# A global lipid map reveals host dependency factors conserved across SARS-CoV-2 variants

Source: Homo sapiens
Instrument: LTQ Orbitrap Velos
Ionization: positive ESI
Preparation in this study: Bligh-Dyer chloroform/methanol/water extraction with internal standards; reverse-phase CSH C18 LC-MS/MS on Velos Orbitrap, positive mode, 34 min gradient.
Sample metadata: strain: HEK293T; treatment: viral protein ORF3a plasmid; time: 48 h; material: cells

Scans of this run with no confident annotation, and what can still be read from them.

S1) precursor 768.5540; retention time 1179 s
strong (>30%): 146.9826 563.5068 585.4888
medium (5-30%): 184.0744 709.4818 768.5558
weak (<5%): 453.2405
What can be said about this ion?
Likely formula C41H80NO8P ([M+Na]+, ion C41H80NNaO8P+). Likely class: Glycerophospholipids.
Fragment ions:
  146.9826: C2H5NaO4P+
  563.5068: C36H67O4+
  709.4818: C38H71NaO8P+ (loss of C3H9N)
  768.5558: precursor

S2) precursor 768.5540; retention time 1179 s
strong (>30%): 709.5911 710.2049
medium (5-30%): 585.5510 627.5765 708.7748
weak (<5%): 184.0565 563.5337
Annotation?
Best ion formula, uncertain: C41H80NNaO8P+. A better scan would help confirm this. Some main peaks are unassigned, so the spectrum may be mixed.

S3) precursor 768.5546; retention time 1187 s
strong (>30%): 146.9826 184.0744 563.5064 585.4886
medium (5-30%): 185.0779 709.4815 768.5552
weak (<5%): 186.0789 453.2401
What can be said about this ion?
Best ion formula, uncertain: C41H80NNaO8P+. Likely class: Glycerophospholipids.
Fragment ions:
  146.9826: C2H5NaO4P+
  563.5064: C36H67O4+
  709.4815: C38H71NaO8P+ (loss of C3H9N)
  768.5552: precursor
